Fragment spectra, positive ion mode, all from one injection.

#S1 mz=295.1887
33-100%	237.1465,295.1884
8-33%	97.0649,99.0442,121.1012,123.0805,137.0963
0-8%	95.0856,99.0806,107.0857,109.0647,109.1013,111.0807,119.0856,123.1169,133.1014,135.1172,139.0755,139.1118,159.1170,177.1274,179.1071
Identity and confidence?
Small ions: 139.0755 C8H11O2+, 119.0856 C9H11+, 111.0807 C7H11O+, 109.1013 C8H13+, 109.0647 C7H9O+, 107.0857 C8H11+, 99.0806 C6H11O+, 99.0442 C5H7O2+, 97.0649 C6H9O+, 95.0856 C7H11+. Retention 459 s.

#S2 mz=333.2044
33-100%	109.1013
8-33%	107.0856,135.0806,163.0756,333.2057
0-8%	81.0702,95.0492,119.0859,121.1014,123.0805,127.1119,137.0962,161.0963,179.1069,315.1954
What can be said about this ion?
Small ions: 135.0806 C9H11O+, 109.1013 C8H13+, 107.0856 C8H11+. Tentative formulas, best first: C18H30NaO4+ (94% of fragment height). Retention 478 s.

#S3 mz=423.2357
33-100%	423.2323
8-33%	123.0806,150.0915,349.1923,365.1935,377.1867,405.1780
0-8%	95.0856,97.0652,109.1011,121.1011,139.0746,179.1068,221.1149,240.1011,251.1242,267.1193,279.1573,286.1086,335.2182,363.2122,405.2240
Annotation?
Losses from the precursor: H2O to 405.2240. Small ions: 150.0915 C9H12NO+, 109.1011 C8H13+, 97.0652 C6H9O+, 95.0856 C7H11+. Retention 454 s.

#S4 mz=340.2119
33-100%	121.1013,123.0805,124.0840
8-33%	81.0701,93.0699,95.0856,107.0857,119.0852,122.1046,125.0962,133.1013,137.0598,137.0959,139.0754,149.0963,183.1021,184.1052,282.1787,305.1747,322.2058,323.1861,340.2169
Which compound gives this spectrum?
Ion formula probably C18H30NO5+. Retention 480 s.
Fragment ions: 81.0701: C6H9+ | 93.0699: C7H9+ | 95.0856: C7H11+ | 107.0857: C8H11+ | 119.0852: C9H11+ | 125.0962: C8H13O+ | 137.0598: C8H9O2+ | 139.0754: C8H11O2+ | 149.0963: C10H13O+ | 183.1021: C10H15O3+ | 305.1747: C18H25O4+ | 323.1861: C18H27O5+

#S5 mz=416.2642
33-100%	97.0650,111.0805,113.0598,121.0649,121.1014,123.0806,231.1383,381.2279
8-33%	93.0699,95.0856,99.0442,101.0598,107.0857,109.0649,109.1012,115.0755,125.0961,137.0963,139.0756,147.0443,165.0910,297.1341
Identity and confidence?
Likely formula C21H34O7 ([M+NH4]+, ion C21H38NO7+). Retention 448 s.
Fragment ions: 93.0699: C7H9+ | 95.0856: C7H11+ | 97.0650: C6H9O+ | 99.0442: C5H7O2+ | 101.0598: C5H9O2+ | 107.0857: C8H11+ | 109.0649: C7H9O+ | 109.1012: C8H13+ | 111.0805: C7H11O+ | 113.0598: C6H9O2+ | 115.0755: C6H11O2+ | 121.0649: C8H9O+ | 125.0961: C8H13O+ | 139.0756: C8H11O2+ | 147.0443: C9H7O2+ | 165.0910: C10H13O2+ | 381.2279: C21H33O6+

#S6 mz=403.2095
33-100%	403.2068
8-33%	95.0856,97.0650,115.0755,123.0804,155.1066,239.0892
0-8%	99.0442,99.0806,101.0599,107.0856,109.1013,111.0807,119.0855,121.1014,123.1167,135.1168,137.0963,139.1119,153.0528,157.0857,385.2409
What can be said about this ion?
Small ions: 157.0857 C8H13O3+, 155.1066 C9H15O2+, 139.1119 C9H15O+, 135.1168 C10H15+, 123.1167 C9H15+, 119.0855 C9H11+, 115.0755 C6H11O2+, 111.0807 C7H11O+, 109.1013 C8H13+, 107.0856 C8H11+, 101.0599 C5H9O2+, 99.0806 C6H11O+, 99.0442 C5H7O2+, 97.0650 C6H9O+, 95.0856 C7H11+. Tentative formulas, best first: C21H32NaO6+ (96% of fragment height). Retention 481 s.

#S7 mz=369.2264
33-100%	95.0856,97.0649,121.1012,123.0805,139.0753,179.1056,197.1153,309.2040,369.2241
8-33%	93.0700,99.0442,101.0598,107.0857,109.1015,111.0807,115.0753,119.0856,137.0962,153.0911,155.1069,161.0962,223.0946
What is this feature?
Small ions: 155.1069 C9H15O2+, 153.0911 C9H13O2+, 119.0856 C9H11+, 115.0753 C6H11O2+, 111.0807 C7H11O+, 109.1015 C8H13+, 107.0857 C8H11+, 101.0598 C5H9O2+, 99.0442 C5H7O2+, 97.0649 C6H9O+, 95.0856 C7H11+, 93.0700 C7H9+. Retention 441 s.

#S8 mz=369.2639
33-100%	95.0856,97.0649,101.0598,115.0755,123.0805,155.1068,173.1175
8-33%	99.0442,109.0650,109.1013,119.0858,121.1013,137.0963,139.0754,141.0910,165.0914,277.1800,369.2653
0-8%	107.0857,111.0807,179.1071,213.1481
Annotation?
Ion formula probably C21H37O5+. Retention 467 s.
Fragment ions: 95.0856: C7H11+ | 97.0649: C6H9O+ | 99.0442: C5H7O2+ | 101.0598: C5H9O2+ | 107.0857: C8H11+ | 109.0650: C7H9O+ | 109.1013: C8H13+ | 111.0807: C7H11O+ | 115.0755: C6H11O2+ | 119.0858: C9H11+ | 139.0754: C8H11O2+ | 141.0910: C8H13O2+ | 155.1068: C9H15O2+ | 165.0914: C10H13O2+ | 173.1175: C9H17O3+ | 179.1071: C11H15O2+ | 213.1481: C12H21O3+ | 369.2653: C21H37O5+ (precursor)

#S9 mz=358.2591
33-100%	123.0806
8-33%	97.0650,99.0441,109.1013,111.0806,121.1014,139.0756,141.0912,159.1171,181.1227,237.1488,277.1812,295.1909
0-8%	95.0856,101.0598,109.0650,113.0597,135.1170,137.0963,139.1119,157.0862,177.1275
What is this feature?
Likely formula C19H32O5 ([M+NH4]+, ion C19H36NO5+). Retention 465 s.
Fragment ions: 95.0856: C7H11+ | 97.0650: C6H9O+ | 99.0441: C5H7O2+ | 101.0598: C5H9O2+ | 109.0650: C7H9O+ | 109.1013: C8H13+ | 111.0806: C7H11O+ | 113.0597: C6H9O2+ | 135.1170: C10H15+ | 139.0756: C8H11O2+ | 139.1119: C9H15O+ | 141.0912: C8H13O2+ | 157.0862: C8H13O3+ | 177.1275: C12H17O+ | 181.1227: C11H17O2+ | 295.1909: C17H27O4+

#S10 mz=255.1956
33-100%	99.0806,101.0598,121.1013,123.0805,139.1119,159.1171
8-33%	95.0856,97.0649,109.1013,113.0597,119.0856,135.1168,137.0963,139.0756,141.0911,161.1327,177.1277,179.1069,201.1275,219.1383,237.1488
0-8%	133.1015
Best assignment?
Likely formula C15H26O3 ([M+H]+, ion C15H27O3+). Retention 442 s.
Fragment ions: 95.0856: C7H11+ | 97.0649: C6H9O+ | 99.0806: C6H11O+ | 101.0598: C5H9O2+ | 109.1013: C8H13+ | 113.0597: C6H9O2+ | 119.0856: C9H11+ | 135.1168: C10H15+ | 139.0756: C8H11O2+ | 139.1119: C9H15O+ | 141.0911: C8H13O2+ | 161.1327: C12H17+ | 177.1277: C12H17O+

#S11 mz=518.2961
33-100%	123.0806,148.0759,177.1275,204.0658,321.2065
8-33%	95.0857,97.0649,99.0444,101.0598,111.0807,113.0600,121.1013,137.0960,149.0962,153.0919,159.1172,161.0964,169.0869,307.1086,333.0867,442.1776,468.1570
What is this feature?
Ion formula probably C25H44NO10+. Retention 458 s.
Fragment ions: 95.0857: C7H11+ | 97.0649: C6H9O+ | 99.0444: C5H7O2+ | 101.0598: C5H9O2+ | 111.0807: C7H11O+ | 113.0600: C6H9O2+ | 148.0759: C9H10NO+ | 149.0962: C10H13O+ | 153.0919: C9H13O2+ | 161.0964: C11H13O+ | 169.0869: C9H13O3+ | 177.1275: C12H17O+ | 204.0658: C11H10NO3+ | 321.2065: C19H29O4+
Candidates for C25H43NO10 [M+H]+, with the chance of each: 0.15 Mycalamide B, C=C1CC(OC)(C(O)C(=O)NC2OCOC3C2OC(CC(CO)OC)C(C)(C)C3OC)OC(C)C1C | 0.85 other

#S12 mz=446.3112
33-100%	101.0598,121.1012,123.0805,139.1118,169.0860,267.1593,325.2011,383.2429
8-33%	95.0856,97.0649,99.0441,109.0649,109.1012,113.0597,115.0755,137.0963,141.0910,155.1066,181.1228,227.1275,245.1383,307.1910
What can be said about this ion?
Small ions: 169.0860 C9H13O3+, 155.1066 C9H15O2+, 141.0910 C8H13O2+, 139.1118 C9H15O+, 115.0755 C6H11O2+, 113.0597 C6H9O2+, 109.1012 C8H13+, 109.0649 C7H9O+, 101.0598 C5H9O2+, 99.0441 C5H7O2+, 97.0649 C6H9O+, 95.0856 C7H11+. Tentative formulas, best first: C23H44NO7+ (87% of fragment height). Retention 460 s.

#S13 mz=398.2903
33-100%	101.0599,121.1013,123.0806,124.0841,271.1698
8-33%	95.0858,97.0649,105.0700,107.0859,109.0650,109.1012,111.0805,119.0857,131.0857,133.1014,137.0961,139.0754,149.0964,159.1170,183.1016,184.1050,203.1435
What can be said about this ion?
Likely formula C22H36O5 ([M+NH4]+, ion C22H40NO5+). Retention 453 s.
Fragment ions: 95.0858: C7H11+ | 97.0649: C6H9O+ | 101.0599: C5H9O2+ | 105.0700: C8H9+ | 107.0859: C8H11+ | 109.0650: C7H9O+ | 109.1012: C8H13+ | 111.0805: C7H11O+ | 119.0857: C9H11+ | 131.0857: C10H11+ | 139.0754: C8H11O2+ | 149.0964: C10H13O+ | 183.1016: C10H15O3+ | 203.1435: C14H19O+

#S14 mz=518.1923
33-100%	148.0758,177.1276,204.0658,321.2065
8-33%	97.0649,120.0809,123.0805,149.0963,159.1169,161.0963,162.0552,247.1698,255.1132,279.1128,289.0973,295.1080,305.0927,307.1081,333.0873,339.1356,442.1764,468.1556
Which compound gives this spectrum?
Small ions: 149.0963 C10H13O+, 120.0809 C8H10N+, 97.0649 C6H9O+. Retention 458 s.

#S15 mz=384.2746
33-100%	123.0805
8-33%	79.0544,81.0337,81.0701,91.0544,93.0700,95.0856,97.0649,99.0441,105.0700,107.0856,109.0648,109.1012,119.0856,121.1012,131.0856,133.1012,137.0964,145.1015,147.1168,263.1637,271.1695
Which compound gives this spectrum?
Ion formula probably C21H38NO5+. Retention 481 s.
Fragment ions: 79.0544: C6H7+ | 81.0337: C5H5O+ | 81.0701: C6H9+ | 91.0544: C7H7+ | 93.0700: C7H9+ | 95.0856: C7H11+ | 97.0649: C6H9O+ | 99.0441: C5H7O2+ | 105.0700: C8H9+ | 107.0856: C8H11+ | 109.0648: C7H9O+ | 109.1012: C8H13+ | 119.0856: C9H11+ | 131.0856: C10H11+ | 145.1015: C11H13+ | 147.1168: C11H15+ | 271.1695: C18H23O2+

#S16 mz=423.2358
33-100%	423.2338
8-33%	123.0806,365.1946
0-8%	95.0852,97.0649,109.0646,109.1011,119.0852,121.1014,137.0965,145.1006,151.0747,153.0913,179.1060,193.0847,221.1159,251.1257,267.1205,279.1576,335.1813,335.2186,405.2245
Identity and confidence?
Ion formula probably C21H36NaO7+. Retention 433 s.
Fragment ions: 95.0852: C7H11+ | 97.0649: C6H9O+ | 109.0646: C7H9O+ | 109.1011: C8H13+ | 119.0852: C9H11+ | 145.1006: C11H13+ | 151.0747: C9H11O2+ | 153.0913: C9H13O2+ | 179.1060: C11H15O2+ | 221.1159: C11H18NaO3+ | 251.1257: C12H20NaO4+ | 267.1205: C12H20NaO5+ | 279.1576: C14H24NaO4+ | 365.1946: C18H30NaO6+ | 405.2245: C21H34NaO6+ | 423.2338: C21H36NaO7+ (precursor)

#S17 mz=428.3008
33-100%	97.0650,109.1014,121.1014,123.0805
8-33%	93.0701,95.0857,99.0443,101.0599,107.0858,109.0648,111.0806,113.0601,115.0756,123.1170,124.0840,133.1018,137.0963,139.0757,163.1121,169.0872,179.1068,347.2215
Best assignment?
Likely formula C23H38O6 ([M+NH4]+, ion C23H42NO6+). Retention 468 s.
Fragment ions: 93.0701: C7H9+ | 95.0857: C7H11+ | 97.0650: C6H9O+ | 99.0443: C5H7O2+ | 101.0599: C5H9O2+ | 107.0858: C8H11+ | 109.0648: C7H9O+ | 109.1014: C8H13+ | 111.0806: C7H11O+ | 113.0601: C6H9O2+ | 115.0756: C6H11O2+ | 123.1170: C9H15+ | 139.0757: C8H11O2+ | 163.1121: C11H15O+ | 179.1068: C11H15O2+ | 347.2215: C21H31O4+

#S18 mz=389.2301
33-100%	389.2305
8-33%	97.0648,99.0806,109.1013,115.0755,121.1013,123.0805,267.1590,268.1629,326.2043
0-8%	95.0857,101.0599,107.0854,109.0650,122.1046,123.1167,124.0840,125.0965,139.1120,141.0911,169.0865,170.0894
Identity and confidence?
Ion formula probably C21H34NaO5+. This spectrum alone may not be enough to confirm it. Retention 441 s.
Fragment ions: 95.0857: C7H11+ | 97.0648: C6H9O+ | 99.0806: C6H11O+ | 101.0599: C5H9O2+ | 107.0854: C8H11+ | 109.0650: C7H9O+ | 109.1013: C8H13+ | 115.0755: C6H11O2+ | 123.1167: C9H15+ | 125.0965: C8H13O+ | 139.1120: C9H15O+ | 141.0911: C8H13O2+ | 169.0865: C9H13O3+ | 267.1590: C15H23O4+ | 389.2305: C21H34NaO5+ (precursor)

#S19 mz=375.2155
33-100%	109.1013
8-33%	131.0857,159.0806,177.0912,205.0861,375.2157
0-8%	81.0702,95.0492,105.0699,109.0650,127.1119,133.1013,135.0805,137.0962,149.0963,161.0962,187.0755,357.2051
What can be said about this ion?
Likely formula C20H32O5 ([M+Na]+, ion C20H32NaO5+). This scan alone may not settle the call. Retention 466 s.
Fragment ions: 95.0492: C6H7O+ | 109.0650: C7H9O+ | 109.1013: C8H13+ | 131.0857: C10H11+ | 159.0806: C11H11O+ | 161.0962: C11H13O+ | 177.0912: C11H13O2+ | 205.0861: C12H13O3+ | 375.2157: C20H32NaO5+ (precursor)
Candidates for C20H32O5 [M+Na]+, with the chance of each: 0.17 Thromboxane A2, CCCCCC(O)C=CC1OC2CC(O2)C1CC=CCCCC(=O)O | 0.83 other

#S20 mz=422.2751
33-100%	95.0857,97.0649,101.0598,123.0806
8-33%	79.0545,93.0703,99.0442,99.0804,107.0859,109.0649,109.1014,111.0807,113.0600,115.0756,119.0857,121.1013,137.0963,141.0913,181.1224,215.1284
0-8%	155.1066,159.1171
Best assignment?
Likely formula C20H36O8 ([M+NH4]+, ion C20H40NO8+). Retention 474 s.
Fragment ions: 79.0545: C6H7+ | 93.0703: C7H9+ | 95.0857: C7H11+ | 97.0649: C6H9O+ | 99.0442: C5H7O2+ | 99.0804: C6H11O+ | 101.0598: C5H9O2+ | 107.0859: C8H11+ | 109.0649: C7H9O+ | 109.1014: C8H13+ | 111.0807: C7H11O+ | 113.0600: C6H9O2+ | 115.0756: C6H11O2+ | 119.0857: C9H11+ | 141.0913: C8H13O2+ | 155.1066: C9H15O2+ | 181.1224: C11H17O2+ | 215.1284: C11H19O4+

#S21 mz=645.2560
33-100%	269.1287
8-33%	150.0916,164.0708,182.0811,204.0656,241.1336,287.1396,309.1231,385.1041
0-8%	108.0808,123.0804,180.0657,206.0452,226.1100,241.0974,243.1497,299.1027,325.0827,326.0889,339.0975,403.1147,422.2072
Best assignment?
Likely formula C34H36N4O9 ([M+H]+, ion C34H37N4O9+). Class: Tetrapyrroles and derivatives. Retention 463 s.
Fragment ions: 108.0808: C7H10N+ | 150.0916: C9H12NO+ | 164.0708: C9H10NO2+ | 180.0657: C9H10NO3+ | 182.0811: C9H12NO3+ | 204.0656: C11H10NO3+ | 241.0974: C14H13N2O2+ | 241.1336: C15H17N2O+ | 243.1497: C15H19N2O+ | 269.1287: C16H17N2O2+ | 287.1396: C16H19N2O3+ | 309.1231: C18H17N2O3+ | 325.0827: C17H13N2O5+ | 339.0975: C18H15N2O5+ | 385.1041: C19H17N2O7+ | 403.1147: C19H19N2O8+ | 422.2072: C24H28N3O4+

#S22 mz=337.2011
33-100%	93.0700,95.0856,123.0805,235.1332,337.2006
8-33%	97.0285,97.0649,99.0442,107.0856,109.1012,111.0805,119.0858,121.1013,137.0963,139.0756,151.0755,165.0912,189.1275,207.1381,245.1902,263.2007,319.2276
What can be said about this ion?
The ion is C19H29O5+. This scan alone may not settle the call. Retention 464 s.
Fragment ions: 93.0700: C7H9+ | 95.0856: C7H11+ | 97.0285: C5H5O2+ | 97.0649: C6H9O+ | 99.0442: C5H7O2+ | 107.0856: C8H11+ | 109.1012: C8H13+ | 111.0805: C7H11O+ | 119.0858: C9H11+ | 139.0756: C8H11O2+ | 151.0755: C9H11O2+ | 165.0912: C10H13O2+ | 189.1275: C13H17O+ | 207.1381: C13H19O2+ | 235.1332: C14H19O3+ | 245.1902: C17H25O+ | 263.2007: C17H27O2+ | 337.2006: C19H29O5+ (precursor)

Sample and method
Organism or sample type: Pseudo-nitzschia cuspidata
Instrument: Q Exactive
Method: Q Exactive
Treatment: jasmonic acid
Dataset: 220420 PcuspJA EnvMetabOrbi
Keywords: Ocean
